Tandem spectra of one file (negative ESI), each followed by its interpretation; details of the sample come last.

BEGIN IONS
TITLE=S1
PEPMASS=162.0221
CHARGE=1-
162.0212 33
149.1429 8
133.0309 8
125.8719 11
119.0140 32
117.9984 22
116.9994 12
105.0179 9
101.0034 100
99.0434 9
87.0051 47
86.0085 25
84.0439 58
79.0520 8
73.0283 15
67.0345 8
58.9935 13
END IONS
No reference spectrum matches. No confident formula. Precursor loses HNCO to 119.0140, CH3NO to 116.9994. Observed at 2.9 min. Collision energy 30.

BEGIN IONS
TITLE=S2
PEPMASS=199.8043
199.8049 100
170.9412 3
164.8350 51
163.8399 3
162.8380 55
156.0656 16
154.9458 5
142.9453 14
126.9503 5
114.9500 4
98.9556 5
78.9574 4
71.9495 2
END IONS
Likely inorganic or metal-containing ion. Observed at 3.2 min. Collision energy 30.

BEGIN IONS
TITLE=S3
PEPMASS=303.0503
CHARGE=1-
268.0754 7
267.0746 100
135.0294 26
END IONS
Ion formula C10H12ClN4O5-; adduct and structure open. Another ion of the same compound would help confirm this. Observed at 3.0 min. Collision energy 30.

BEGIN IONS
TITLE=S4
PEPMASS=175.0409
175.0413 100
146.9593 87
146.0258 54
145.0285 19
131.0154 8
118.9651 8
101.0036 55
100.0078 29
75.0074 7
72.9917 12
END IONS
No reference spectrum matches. No confident formula. Precursor loses CH2O to 145.0285, C2H5NO2 to 100.0078. Observed at 3.2 min. Collision energy 30.

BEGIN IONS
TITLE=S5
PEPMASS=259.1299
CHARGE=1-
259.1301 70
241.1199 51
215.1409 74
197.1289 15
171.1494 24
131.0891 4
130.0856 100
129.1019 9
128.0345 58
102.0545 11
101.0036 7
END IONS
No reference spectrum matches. No confident formula. Precursor loses C5H7NO3 to 130.0856. Observed at 3.0 min. Collision energy 30.

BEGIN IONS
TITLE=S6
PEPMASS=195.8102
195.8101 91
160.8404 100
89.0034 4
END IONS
Likely inorganic or metal-containing ion. Observed at 3.2 min. Collision energy 30.

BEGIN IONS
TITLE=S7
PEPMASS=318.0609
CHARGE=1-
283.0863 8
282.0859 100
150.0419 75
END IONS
Ion formula C10H13ClN5O5-; adduct and structure open. Observed at 3.0 min. Collision energy 30.

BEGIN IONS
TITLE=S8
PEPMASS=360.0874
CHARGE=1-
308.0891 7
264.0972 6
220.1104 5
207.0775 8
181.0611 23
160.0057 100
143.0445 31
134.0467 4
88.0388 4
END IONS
Tentative composition C13H18N3O7S-. Observed at 3.1 min. Collision energy 30.
Candidates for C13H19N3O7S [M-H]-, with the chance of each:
O=C(O)CNC(=O)C1CSCCC(=O)NC(C(=O)O)CCC(=O)N1, p=26%
C=CC(=O)NC(CCC(=O)NC(CS)C(=O)NCC(=O)O)C(=O)O (in silico), p=8%
something else, p=66%
Peak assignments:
264.0972 C12H14N3O4- (CH4O3S lost)
181.0611 C8H9N2O3-
160.0057 C5H6NO3S-
143.0445 C5H7N2O3-
88.0388 C3H6NO2-

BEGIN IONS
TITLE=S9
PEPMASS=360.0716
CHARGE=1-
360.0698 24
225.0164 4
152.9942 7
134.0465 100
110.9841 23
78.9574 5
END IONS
Likely COP(=O)(O)OCC1OC(n2cnc3c(N)ncnc32)C(O)C1O (C11H16N5O7P, [M-H]-). Observed at 3.0 min. Collision energy 30.
Candidates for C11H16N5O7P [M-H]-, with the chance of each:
COP(=O)(O)OCC1OC(n2cnc3c(N)ncnc32)C(O)C1O, p=72%
COP(=O)(O)OC1C(CO)OC(n2cnc3c(N)ncnc32)C1O, p=3%
something else, p=25%
Peak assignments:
360.0698 precursor
225.0164 C7H6N4O3P-
152.9942 C3H6O5P- glycerophosphate minus water
134.0465 C5H4N5- deprotonated adenine
110.9841 CH4O4P-
78.9574 O3P- metaphosphate

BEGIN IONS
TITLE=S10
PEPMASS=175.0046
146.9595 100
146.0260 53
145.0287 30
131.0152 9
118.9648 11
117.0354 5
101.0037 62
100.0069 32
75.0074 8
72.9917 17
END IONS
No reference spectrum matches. No confident formula. Precursor loses C2H2O3 to 101.0037. Observed at 3.1 min. Collision energy 30.

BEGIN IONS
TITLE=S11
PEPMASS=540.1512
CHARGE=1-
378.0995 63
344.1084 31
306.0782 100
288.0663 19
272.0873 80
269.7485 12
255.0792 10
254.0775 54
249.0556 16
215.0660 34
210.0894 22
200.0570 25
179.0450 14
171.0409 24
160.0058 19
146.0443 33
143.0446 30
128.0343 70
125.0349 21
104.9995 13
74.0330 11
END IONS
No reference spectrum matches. No confident formula. Observed at 3.1 min. Collision energy 30.

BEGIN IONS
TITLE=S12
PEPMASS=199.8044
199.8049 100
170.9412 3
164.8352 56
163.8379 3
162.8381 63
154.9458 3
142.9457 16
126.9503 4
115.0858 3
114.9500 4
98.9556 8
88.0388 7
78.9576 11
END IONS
Likely inorganic or metal-containing ion. Observed at 2.8 min. Collision energy 30.

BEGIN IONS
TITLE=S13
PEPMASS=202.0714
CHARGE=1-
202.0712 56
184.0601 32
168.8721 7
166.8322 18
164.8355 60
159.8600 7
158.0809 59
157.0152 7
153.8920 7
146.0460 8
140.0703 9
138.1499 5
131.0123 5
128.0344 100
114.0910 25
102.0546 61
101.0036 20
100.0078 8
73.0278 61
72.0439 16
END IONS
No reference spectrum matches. No confident formula. Precursor loses H2O to 184.0601, CO2 to 158.0809, C5H7NO3 to 73.0278. Observed at 3.2 min. Collision energy 30.

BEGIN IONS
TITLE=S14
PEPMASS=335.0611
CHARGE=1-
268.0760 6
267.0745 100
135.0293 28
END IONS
Ion formula C11H12N4NaO7-; adduct and structure open. Another ion of the same compound would help confirm this. Observed at 3.0 min. Collision energy 30.

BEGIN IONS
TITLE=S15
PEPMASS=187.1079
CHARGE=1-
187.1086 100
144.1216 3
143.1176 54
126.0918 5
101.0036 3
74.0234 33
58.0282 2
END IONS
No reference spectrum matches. No confident formula. Precursor loses CO2 to 143.1176. Observed at 3.3 min. Collision energy 30.

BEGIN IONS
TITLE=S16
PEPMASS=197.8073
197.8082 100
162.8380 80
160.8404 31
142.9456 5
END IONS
Likely inorganic or metal-containing ion. Observed at 3.4 min. Collision energy 30.

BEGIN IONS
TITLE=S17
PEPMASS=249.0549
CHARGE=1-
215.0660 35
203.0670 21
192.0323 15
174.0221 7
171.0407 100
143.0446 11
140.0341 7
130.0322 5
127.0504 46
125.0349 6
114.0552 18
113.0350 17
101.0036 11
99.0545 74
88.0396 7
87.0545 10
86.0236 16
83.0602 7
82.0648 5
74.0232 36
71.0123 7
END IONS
C8H13N2O5S-; most likely C8H14N2O5S as [M-H]-. No structure assigned. Class: Carboxylic acids and derivatives. Observed at 3.0 min. Collision energy 30.
Candidates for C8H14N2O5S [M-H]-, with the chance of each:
CC(O)C(=O)NC(CS)C(=O)NCC(=O)O (in silico), p=17%
something else, p=83%
Peak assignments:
215.0660 C8H11N2O5- (H2S lost)
192.0323 C6H10NO4S- (C2H3NO lost)
174.0221 C6H8NO3S- (C2H5NO2 lost)
143.0446 C5H7N2O3-
140.0341 C6H6NO3-
130.0322 C5H8NOS-
127.0504 C5H7N2O2-
125.0349 C5H5N2O2-
114.0552 C5H8NO2-
113.0350 C4H5N2O2-
99.0545 C4H7N2O-
88.0396 C3H6NO2-
86.0236 C3H4NO2-
83.0602 C4H7N2-
82.0648 C5H8N-
74.0232 C2H4NO2-
71.0123 C3H3O2-

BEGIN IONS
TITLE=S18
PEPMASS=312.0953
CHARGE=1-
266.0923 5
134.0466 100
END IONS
Likely Adenosine, Nc1ncnc2c1ncn2C1OC(CO)C(O)C1O (C10H13N5O4, [M+HCOO]-). Observed at 3.0 min. Collision energy 30.
Candidates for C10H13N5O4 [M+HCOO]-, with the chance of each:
Adenosine, Nc1ncnc2c1ncn2C1OC(CO)C(O)C1O, p=82%
something else, p=18%
Peak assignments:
134.0466 C5H4N5- deprotonated adenine

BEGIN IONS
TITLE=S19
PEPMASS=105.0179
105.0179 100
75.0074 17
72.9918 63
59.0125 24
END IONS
Tentative composition C3H5O4-. Observed at 3.0 min. Collision energy 30.
Peak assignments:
105.0179 precursor
75.0074 C2H3O3- (CH2O lost)
72.9918 C2HO3- (CH4O lost)
59.0125 C2H3O2- (CH2O2 lost)

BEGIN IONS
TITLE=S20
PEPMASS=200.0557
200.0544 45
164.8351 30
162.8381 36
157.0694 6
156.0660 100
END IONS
Tentative composition C8H10NO5-. Observed at 3.3 min. Collision energy 30.
Peak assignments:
200.0544 precursor
156.0660 C7H10NO3- (CO2 lost)

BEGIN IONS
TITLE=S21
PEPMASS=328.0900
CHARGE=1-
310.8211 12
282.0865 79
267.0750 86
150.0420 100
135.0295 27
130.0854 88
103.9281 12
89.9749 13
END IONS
Ion formula C11H14N5O7-; adduct and structure open. Observed at 3.0 min. Collision energy 30.

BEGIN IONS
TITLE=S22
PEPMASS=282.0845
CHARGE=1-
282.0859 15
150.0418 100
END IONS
[M-H]- of C10H13N5O5; best candidate, uncertain: Guanosine, Nc1nc2c(ncn2C2OC(CO)C(O)C2O)c(=O)[nH]1. Observed at 3.0 min. Collision energy 30.
Candidates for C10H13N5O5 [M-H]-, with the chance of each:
Guanosine, Nc1nc2c(ncn2C2OC(CO)C(O)C2O)c(=O)[nH]1, p=65%
Crotonoside, Nc1nc(O)nc2c1ncn2C1OC(CO)C(O)C1O, p=6%
something else, p=29%
Peak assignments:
150.0418 C7H6N2O2-•

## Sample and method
Species: Homo sapiens
Acquired on: Agilent 6545 QTOF
Run details: extract: 80% methanol; strain: MDA-MB-231; material: breast cancer cells; genotype: control (empty vector); chromatography: Reversed phase; Agilent InfityLab Poroshell 120 SB-C18 (100 x 2.1mm, 2.7um)
Study: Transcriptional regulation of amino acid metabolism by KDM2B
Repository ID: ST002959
